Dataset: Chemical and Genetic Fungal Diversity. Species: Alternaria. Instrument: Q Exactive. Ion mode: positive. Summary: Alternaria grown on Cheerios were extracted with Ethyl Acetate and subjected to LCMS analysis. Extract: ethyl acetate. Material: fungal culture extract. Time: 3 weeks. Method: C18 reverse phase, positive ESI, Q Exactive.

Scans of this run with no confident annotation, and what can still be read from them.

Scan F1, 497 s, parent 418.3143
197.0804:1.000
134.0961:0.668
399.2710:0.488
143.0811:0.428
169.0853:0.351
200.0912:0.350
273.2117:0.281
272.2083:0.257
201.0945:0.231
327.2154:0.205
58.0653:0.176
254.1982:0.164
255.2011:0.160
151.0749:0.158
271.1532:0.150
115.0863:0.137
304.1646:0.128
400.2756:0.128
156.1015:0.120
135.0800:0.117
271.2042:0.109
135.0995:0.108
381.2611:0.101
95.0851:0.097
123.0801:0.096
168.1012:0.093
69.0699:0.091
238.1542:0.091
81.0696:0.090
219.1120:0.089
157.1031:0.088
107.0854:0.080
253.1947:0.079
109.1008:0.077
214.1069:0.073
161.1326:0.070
Low-mass fragments fit 161.1326 C12H17+, 156.1015 C8H14NO2+, 143.0811 C6H11N2O2+, 135.0800 C9H11O+, 134.0961 C9H12N+, 123.0801 C8H11O+, 115.0863 C5H11N2O+, 109.1008 C8H13+, 107.0854 C8H11+, 95.0851 C7H11+, 81.0696 C6H9+, 69.0699 C5H9+, 58.0653 C3H8N+.

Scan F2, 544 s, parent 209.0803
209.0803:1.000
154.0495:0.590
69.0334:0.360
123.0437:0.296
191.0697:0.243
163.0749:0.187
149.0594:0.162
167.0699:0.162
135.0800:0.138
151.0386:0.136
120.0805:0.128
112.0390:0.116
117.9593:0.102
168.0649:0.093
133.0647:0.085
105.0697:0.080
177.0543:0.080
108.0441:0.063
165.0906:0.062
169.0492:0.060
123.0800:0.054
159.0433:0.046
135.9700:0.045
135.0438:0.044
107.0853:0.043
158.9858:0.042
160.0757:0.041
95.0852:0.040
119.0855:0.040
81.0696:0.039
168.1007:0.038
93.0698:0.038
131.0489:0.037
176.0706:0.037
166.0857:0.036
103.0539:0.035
Precursor loses H2O to 191.0697, C2H2O to 167.0699, CH2O2 to 163.0749, C2H4O2 to 149.0594. Low-mass fragments fit 169.0492 C8H9O4+, 168.0649 C8H10NO3+, 167.0699 C9H11O3+, 154.0495 C7H8NO3+, 135.0800 C9H11O+, 123.0800 C8H11O+, 123.0437 C7H7O2+, 119.0855 C9H11+, 107.0853 C8H11+, 105.0697 C8H9+, 103.0539 C8H7+, 95.0852 C7H11+, 93.0698 C7H9+, 81.0696 C6H9+, 69.0334 C4H5O+.

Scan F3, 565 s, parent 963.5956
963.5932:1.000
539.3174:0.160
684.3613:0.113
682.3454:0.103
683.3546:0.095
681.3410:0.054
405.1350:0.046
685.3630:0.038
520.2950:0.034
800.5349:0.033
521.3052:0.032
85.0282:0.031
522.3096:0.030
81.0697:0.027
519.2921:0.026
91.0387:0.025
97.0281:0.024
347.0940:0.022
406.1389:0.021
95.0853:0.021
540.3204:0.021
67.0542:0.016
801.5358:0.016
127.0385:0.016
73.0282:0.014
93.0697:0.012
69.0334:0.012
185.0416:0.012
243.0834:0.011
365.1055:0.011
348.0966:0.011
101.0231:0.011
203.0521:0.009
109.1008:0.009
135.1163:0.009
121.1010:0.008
Low-mass fragments fit 135.1163 C10H15+, 127.0385 C6H7O3+, 109.1008 C8H13+, 101.0231 C4H5O3+, 97.0281 C5H5O2+, 95.0853 C7H11+, 93.0697 C7H9+, 91.0387 C3H7O3+, 85.0282 C4H5O2+, 81.0697 C6H9+, 73.0282 C3H5O2+, 69.0334 C4H5O+, 67.0542 C5H7+.

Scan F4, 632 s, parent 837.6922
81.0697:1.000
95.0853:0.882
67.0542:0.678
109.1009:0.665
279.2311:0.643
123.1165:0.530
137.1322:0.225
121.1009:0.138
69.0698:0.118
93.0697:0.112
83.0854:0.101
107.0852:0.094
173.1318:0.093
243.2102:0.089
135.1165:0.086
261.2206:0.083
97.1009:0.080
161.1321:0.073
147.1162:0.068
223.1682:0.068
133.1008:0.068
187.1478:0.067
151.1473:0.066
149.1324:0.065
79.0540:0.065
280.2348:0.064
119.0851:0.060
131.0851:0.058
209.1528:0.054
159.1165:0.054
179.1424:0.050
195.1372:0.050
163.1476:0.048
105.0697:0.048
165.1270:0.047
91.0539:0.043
Low-mass fragments fit 173.1318 C13H17+, 161.1321 C12H17+, 159.1165 C12H15+, 151.1473 C11H19+, 149.1324 C11H17+, 147.1162 C11H15+, 137.1322 C10H17+, 135.1165 C10H15+, 133.1008 C10H13+, 131.0851 C10H11+, 123.1165 C9H15+, 119.0851 C9H11+, 109.1009 C8H13+, 107.0852 C8H11+, 97.1009 C7H13+, 95.0853 C7H11+, 93.0697 C7H9+, 83.0854 C6H11+, 81.0697 C6H9+, 79.0540 C6H7+, 69.0698 C5H9+, 67.0542 C5H7+.

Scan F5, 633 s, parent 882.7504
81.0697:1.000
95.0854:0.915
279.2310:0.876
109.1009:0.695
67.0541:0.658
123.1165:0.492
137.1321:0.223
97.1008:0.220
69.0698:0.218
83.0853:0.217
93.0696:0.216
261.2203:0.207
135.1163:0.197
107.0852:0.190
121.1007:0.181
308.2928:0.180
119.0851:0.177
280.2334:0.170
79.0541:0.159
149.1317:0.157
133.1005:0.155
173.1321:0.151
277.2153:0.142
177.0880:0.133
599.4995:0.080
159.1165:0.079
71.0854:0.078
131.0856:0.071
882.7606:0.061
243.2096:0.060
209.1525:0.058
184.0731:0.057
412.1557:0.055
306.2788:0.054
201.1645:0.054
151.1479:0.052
Likely formula C56H96O6 ([M+NH4]+, ion C56H100NO6+).
Peaks:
  67.0541 C5H7+
  69.0698 C5H9+
  71.0854 C5H11+
  79.0541 C6H7+
  81.0697 C6H9+
  83.0853 C6H11+
  93.0696 C7H9+
  95.0854 C7H11+
  97.1008 C7H13+
  107.0852 C8H11+
  109.1009 C8H13+
  119.0851 C9H11+
  123.1165 C9H15+
  131.0856 C10H11+
  133.1005 C10H13+
  135.1163 C10H15+
  137.1321 C10H17+
  149.1317 C11H17+
  151.1479 C11H19+
  159.1165 C12H15+
  173.1321 C13H17+
  209.1525 C13H21O2+
  243.2096 C18H27+
  261.2203 C18H29O+
  277.2153 C18H29O2+
  279.2310 C18H31O2+
  306.2788 C20H36NO+
  882.7606 C56H100NO6+ precursor

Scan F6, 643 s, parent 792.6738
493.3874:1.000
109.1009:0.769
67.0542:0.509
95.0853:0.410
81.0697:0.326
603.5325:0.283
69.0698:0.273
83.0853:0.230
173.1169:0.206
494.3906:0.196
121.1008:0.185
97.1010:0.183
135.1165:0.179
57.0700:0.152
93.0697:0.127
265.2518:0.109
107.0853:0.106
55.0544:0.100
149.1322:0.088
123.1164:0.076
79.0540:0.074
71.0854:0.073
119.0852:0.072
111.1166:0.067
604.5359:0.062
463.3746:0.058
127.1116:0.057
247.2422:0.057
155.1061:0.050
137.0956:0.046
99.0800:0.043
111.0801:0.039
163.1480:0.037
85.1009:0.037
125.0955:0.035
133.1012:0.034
Low-mass fragments fit 173.1169 C9H17O3+, 149.1322 C11H17+, 135.1165 C10H15+, 127.1116 C8H15O+, 123.1164 C9H15+, 119.0852 C9H11+, 111.1166 C8H15+, 109.1009 C8H13+, 107.0853 C8H11+, 97.1010 C7H13+, 95.0853 C7H11+, 93.0697 C7H9+, 83.0853 C6H11+, 81.0697 C6H9+, 79.0540 C6H7+, 71.0854 C5H11+, 69.0698 C5H9+, 67.0542 C5H7+, 57.0700 C4H9+, 55.0544 C4H7+.

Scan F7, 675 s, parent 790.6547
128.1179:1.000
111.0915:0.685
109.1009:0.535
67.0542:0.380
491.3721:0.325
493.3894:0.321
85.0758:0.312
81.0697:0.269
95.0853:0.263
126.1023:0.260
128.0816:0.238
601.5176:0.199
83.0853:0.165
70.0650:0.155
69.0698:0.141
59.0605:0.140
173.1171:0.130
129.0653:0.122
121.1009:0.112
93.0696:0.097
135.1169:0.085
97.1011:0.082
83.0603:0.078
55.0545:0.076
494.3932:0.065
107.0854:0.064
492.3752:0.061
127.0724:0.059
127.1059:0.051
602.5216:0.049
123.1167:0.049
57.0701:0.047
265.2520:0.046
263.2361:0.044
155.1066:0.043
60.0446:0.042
The ion is C48H88NO7+. This scan alone may not settle the call.

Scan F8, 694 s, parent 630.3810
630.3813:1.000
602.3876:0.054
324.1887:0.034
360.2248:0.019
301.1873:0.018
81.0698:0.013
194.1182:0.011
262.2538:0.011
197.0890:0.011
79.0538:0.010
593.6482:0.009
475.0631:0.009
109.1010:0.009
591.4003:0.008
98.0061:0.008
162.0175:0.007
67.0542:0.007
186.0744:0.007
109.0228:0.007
Best ion formula, uncertain: C31H53N5NaO7+.
Peaks:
  67.0542 C5H7+
  79.0538 C6H7+
  81.0698 C6H9+
  109.1010 C8H13+
  186.0744 C7H9N5Na+
  197.0890 C7H14N2NaO3+
  301.1873 C16H26N2NaO2+
  324.1887 C14H27N3NaO4+
  360.2248 C18H31N3NaO3+
  602.3876 C30H53N5NaO6+ loss of CO
  630.3813 C31H53N5NaO7+ precursor
Ranked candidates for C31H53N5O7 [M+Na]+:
  CCC(C)C1NC(=O)C2CCCN2C(=O)C(C(C)CC)OC(=O)CCNC(=O)C(C)N(C)C(=O)C(C(C)CC)N(C)C1=O: 16%
  none of these: 84%

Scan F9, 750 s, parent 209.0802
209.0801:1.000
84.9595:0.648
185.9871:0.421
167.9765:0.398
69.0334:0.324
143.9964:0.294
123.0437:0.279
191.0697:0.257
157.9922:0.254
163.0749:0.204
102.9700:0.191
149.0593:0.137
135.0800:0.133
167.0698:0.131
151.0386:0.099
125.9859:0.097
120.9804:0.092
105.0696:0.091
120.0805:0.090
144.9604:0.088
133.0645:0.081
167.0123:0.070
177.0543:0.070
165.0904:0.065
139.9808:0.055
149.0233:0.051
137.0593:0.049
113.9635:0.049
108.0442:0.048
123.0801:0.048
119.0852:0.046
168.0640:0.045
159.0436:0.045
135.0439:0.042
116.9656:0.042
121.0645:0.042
Precursor loses H2O to 191.0697, CH2O2 to 163.0749, C2H4O2 to 149.0593, C2H2O3 to 135.0800. Low-mass fragments fit 135.0800 C9H11O+, 123.0801 C8H11O+, 123.0437 C7H7O2+, 121.0645 C8H9O+, 119.0852 C9H11+, 105.0696 C8H9+, 69.0334 C4H5O+.
